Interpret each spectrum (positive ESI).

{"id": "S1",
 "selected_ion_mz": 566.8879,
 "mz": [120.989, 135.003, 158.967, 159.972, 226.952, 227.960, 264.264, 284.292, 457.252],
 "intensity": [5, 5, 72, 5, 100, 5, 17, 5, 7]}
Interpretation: Likely inorganic or metal-containing ion. Estimated probability 0.80. Elutes at 570 s.

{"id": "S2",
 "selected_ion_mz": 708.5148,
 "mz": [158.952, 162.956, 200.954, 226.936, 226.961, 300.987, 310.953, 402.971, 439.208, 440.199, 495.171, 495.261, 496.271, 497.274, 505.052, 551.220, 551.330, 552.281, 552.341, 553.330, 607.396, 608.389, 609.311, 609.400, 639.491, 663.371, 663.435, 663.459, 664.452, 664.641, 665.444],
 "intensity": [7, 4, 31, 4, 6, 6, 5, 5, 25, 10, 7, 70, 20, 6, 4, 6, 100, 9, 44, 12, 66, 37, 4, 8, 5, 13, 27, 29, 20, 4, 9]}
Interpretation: Precursor loses C2H7N to 663.459. Tentative formulas, best first: C37H75NO9P+ (62% of fragment height). Elutes at 586 s.

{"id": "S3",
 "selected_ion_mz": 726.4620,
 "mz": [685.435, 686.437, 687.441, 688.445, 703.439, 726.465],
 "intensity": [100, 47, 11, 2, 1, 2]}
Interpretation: Tentative formulas, best first: C35H68NO14+ (95% of fragment height). Elutes at 590 s.

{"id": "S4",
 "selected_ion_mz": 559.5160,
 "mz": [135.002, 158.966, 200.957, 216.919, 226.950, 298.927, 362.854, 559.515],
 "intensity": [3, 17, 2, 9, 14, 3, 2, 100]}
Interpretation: Likely inorganic or metal-containing ion. Estimated probability 0.80. Elutes at 591 s.

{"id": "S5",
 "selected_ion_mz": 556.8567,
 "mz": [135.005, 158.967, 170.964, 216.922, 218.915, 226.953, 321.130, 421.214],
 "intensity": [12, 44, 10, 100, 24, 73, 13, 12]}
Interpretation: Likely inorganic or metal-containing ion. Estimated probability 0.80. Elutes at 596 s.

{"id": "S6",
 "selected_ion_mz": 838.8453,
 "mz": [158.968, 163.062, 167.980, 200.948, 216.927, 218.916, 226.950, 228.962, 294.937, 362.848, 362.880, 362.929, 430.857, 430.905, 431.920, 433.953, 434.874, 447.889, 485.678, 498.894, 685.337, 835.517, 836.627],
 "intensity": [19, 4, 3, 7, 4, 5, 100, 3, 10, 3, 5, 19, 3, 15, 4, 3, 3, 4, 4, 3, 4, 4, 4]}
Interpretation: Probably not a sample metabolite as such: salt cluster ion, C12H8O20F6Na11+. Estimated probability 0.89. Elutes at 599 s.

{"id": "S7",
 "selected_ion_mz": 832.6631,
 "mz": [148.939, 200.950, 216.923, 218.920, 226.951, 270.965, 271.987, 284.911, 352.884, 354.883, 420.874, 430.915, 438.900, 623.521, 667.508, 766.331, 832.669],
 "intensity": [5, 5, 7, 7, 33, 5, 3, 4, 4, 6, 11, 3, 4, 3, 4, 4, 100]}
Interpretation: Ion formula probably C48H91NNaO8+. This ion alone may not settle the call. Elutes at 609 s.

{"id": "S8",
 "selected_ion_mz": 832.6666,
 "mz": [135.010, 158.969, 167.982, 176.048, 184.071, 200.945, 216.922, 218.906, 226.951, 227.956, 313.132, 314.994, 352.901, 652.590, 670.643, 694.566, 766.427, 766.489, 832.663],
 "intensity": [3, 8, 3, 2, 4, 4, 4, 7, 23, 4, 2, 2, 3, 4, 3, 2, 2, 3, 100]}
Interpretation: Ion formula probably C48H91NNaO8+. This ion alone may not settle the call. Elutes at 611 s.

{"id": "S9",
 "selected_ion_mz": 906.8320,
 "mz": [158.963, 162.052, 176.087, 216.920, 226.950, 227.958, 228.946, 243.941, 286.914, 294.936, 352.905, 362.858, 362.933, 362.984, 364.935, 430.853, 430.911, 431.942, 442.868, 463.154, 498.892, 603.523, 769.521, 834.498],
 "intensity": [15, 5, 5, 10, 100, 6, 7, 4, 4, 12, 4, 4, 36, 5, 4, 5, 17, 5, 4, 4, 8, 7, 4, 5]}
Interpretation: Probably not a sample metabolite as such: salt cluster ion, C13H9O22F6Na12+. This scan alone may not settle the call. Estimated probability 0.75. Elutes at 612 s.

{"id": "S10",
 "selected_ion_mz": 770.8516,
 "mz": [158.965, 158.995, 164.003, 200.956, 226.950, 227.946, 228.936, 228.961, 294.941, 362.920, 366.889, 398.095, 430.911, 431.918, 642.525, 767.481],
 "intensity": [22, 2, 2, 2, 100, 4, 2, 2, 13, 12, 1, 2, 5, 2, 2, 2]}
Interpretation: Probably not a sample metabolite as such: salt cluster ion, C11H7O18F6Na10+. Estimated probability 0.90. Elutes at 641 s.

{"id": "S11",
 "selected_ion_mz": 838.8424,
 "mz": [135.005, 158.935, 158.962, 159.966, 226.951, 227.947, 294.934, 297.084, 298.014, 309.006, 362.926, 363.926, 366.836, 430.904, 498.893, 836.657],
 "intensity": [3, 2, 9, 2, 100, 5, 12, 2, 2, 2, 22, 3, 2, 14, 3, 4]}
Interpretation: Probably not a sample metabolite as such: salt cluster ion, C12H8O20F6Na11+. Estimated probability 0.89. Elutes at 645 s.

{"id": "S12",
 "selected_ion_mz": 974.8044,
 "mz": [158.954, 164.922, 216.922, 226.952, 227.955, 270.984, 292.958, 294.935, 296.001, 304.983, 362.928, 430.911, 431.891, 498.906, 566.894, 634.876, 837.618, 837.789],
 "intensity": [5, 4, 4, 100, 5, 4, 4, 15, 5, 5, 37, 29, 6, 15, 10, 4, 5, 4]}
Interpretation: Probably not a sample metabolite as such: salt cluster ion, C14H10O24F6Na13+. This scan alone may not settle the call. Estimated probability 0.83. Elutes at 652 s.

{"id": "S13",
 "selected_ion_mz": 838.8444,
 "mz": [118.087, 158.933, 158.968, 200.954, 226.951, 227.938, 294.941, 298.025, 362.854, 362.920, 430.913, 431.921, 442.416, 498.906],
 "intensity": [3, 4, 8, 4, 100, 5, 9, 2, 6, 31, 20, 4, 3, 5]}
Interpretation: Probably not a sample metabolite as such: salt cluster ion, C12H8O20F6Na11+. Estimated probability 0.89. Elutes at 653 s.

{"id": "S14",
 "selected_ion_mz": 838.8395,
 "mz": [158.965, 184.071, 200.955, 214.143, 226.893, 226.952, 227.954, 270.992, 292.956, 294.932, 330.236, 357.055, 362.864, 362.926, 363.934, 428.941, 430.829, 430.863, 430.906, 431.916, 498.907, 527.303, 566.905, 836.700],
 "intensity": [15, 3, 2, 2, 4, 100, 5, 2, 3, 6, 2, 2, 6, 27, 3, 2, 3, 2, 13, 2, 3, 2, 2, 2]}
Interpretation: Probably not a sample metabolite as such: salt cluster ion, C12H8O20F6Na11+. Estimated probability 0.89. Elutes at 656 s.

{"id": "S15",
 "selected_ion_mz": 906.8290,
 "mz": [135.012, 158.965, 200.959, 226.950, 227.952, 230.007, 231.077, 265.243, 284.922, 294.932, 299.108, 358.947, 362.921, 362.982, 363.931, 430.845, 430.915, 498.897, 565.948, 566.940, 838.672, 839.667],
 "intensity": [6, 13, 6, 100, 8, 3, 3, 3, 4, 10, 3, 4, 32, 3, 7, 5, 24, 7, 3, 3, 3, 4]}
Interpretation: Probably not a sample metabolite as such: salt cluster ion, C13H13O26Na14+. Estimated probability 0.90. Elutes at 656 s.

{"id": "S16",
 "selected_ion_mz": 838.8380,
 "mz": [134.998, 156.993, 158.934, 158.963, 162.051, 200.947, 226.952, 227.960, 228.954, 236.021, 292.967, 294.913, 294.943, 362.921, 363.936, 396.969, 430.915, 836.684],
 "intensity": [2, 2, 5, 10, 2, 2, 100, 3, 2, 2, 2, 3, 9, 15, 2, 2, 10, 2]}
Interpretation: Probably not a sample metabolite as such: salt cluster ion, C12H8O20F6Na11+. Estimated probability 0.89. Elutes at 657 s.

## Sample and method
Source given for the study: animalia
Mass spectrometer: maXis
Preparation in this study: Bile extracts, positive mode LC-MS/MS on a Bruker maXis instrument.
Method: positive mode LC-MS/MS, maXis
Material: bile
Study: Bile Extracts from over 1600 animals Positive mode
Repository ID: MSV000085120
